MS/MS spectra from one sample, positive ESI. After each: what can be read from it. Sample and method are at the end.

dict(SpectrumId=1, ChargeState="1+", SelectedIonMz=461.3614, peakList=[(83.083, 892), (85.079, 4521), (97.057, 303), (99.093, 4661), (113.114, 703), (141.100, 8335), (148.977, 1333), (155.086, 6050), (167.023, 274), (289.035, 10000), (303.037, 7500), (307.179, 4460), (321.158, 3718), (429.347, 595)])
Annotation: Composition C29H49O4+; not identified further. A better scan would help confirm this. Much of the strong signal is not assigned to this ion. tR 16.1 min.

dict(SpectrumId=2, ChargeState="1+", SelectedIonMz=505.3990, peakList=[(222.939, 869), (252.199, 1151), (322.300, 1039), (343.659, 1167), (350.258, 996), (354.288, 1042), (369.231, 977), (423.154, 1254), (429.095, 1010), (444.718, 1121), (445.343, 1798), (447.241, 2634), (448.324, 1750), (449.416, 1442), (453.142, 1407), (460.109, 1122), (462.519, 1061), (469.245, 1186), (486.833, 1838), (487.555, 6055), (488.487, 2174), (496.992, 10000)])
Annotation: Tentative composition C30H53N2O4+. A better scan would help confirm this. Much of the strong signal is not assigned to this ion. tR 14.9 min.

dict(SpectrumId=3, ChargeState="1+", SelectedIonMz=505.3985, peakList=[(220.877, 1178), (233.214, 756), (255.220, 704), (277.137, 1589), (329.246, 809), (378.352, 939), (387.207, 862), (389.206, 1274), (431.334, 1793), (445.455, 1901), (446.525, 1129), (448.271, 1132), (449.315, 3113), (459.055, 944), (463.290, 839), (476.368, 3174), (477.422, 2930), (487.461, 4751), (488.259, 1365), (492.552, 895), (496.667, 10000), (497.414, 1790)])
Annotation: Reads as siloxane background ion. A better scan would help confirm this. Confidence 0.93. tR 15.8 min.

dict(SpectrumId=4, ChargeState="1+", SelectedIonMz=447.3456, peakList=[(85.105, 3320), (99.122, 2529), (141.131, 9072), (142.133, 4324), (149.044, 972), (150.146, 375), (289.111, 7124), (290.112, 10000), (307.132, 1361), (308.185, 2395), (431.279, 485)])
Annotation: Tentative composition C28H47O4+. A better scan would help confirm this. Much of the strong signal is not assigned to this ion. tR 15.7 min.

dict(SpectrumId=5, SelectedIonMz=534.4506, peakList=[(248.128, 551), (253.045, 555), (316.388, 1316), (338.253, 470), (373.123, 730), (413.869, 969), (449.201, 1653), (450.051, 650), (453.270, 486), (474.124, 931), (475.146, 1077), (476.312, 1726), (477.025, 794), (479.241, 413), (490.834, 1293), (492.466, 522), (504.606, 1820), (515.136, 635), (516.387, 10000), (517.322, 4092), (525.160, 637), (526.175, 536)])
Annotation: Tentative composition C33H60NO4+. A better scan would help confirm this. Much of the strong signal is not assigned to this ion. tR 15.5 min.

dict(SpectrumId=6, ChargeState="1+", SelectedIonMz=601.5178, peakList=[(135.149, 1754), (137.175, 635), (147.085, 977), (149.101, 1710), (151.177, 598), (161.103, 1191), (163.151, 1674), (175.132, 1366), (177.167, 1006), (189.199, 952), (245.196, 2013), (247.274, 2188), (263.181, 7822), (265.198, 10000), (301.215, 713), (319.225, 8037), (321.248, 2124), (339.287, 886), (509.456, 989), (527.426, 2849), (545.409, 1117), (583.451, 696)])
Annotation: Tentative composition C39H69O4+. Much of the strong signal is not assigned to this ion. tR 15.3 min.

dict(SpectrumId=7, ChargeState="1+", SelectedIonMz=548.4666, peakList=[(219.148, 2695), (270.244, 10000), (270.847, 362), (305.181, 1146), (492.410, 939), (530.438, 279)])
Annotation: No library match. Tentative formulas, best first: C34H62NO4+ (40% of fragment height). tR 15.2 min.

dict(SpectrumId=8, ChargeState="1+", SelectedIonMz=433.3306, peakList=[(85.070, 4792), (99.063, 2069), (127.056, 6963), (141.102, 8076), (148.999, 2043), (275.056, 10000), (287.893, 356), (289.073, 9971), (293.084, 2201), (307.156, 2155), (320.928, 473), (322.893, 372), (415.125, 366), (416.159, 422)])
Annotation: Tentative composition C27H45O4+. A better scan would help confirm this. Much of the strong signal is not assigned to this ion. tR 14.6 min.

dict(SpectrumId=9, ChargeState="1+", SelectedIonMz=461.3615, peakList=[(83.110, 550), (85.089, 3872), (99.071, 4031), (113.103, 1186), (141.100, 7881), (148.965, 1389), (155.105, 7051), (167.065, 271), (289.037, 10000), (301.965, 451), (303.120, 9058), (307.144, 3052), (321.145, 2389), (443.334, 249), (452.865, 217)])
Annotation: Composition C29H49O4+; not identified further. A better scan would help confirm this. Much of the strong signal is not assigned to this ion. tR 16.7 min.

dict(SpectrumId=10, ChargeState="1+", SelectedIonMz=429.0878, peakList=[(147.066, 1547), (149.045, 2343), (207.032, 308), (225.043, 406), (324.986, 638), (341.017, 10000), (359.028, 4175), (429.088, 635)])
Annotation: Reads as siloxane background ion. Confidence 0.95. tR 16.2 min.

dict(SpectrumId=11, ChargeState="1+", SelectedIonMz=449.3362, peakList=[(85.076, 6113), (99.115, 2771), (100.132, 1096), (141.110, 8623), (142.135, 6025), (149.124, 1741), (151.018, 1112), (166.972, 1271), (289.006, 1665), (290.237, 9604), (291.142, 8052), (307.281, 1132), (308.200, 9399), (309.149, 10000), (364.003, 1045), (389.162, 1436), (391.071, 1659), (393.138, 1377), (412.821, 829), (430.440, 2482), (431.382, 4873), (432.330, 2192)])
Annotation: Tentative composition C26H45N2O4+. A better scan would help confirm this. Much of the strong signal is not assigned to this ion. tR 14.5 min.

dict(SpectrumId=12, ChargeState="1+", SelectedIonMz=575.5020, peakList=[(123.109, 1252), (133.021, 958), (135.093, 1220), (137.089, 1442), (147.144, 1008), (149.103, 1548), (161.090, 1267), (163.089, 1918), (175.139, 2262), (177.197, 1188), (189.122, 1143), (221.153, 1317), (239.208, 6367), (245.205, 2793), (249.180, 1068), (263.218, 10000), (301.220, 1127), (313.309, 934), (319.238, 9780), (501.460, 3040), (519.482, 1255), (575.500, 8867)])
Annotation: Tentative composition C37H67O4+. A better scan would help confirm this. Much of the strong signal is not assigned to this ion. tR 15.0 min.

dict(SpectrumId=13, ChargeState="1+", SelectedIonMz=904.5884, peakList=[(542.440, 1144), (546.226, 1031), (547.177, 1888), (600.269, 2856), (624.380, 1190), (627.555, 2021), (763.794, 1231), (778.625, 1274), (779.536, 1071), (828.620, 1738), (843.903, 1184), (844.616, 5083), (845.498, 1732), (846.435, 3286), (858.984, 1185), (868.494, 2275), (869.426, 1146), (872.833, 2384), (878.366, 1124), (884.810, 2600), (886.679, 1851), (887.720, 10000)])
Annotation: Tentative composition C47H87NO13P+. Much of the strong signal is not assigned to this ion. tR 16.8 min.

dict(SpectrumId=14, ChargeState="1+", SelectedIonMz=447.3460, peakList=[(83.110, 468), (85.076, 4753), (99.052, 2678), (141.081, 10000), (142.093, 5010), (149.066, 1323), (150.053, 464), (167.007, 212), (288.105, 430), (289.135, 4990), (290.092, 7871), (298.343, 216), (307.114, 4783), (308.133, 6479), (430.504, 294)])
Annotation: Tentative composition C28H47O4+. A better scan would help confirm this. Much of the strong signal is not assigned to this ion. tR 14.9 min.

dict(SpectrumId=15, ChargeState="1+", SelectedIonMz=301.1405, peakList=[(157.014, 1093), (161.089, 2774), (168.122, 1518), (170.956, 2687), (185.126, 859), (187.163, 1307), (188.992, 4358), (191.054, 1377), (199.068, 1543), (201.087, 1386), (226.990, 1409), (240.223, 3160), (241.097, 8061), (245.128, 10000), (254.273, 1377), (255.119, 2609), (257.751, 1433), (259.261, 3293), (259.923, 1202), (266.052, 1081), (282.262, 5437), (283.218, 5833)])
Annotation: Tentative composition C16H22NaO4+. A better scan would help confirm this. tR 15.6 min.

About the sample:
Sample origin: Homo sapiens
Preparation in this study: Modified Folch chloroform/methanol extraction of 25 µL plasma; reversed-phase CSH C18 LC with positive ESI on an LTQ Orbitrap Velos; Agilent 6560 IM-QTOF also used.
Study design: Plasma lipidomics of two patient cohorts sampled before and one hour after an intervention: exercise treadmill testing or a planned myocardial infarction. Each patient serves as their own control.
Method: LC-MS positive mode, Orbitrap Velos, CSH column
Material: plasma
Extract: modified Folch chloroform/methanol
Title: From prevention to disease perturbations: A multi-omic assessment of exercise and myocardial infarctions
